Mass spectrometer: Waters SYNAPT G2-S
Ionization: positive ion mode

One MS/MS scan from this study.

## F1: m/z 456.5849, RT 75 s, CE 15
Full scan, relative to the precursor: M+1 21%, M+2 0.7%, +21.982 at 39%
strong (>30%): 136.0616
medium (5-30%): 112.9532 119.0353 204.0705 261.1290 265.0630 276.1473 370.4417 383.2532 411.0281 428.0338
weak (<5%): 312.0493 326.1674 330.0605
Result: Likely multiply charged ion. Another ion of the same compound would help confirm this. (p = 0.90)
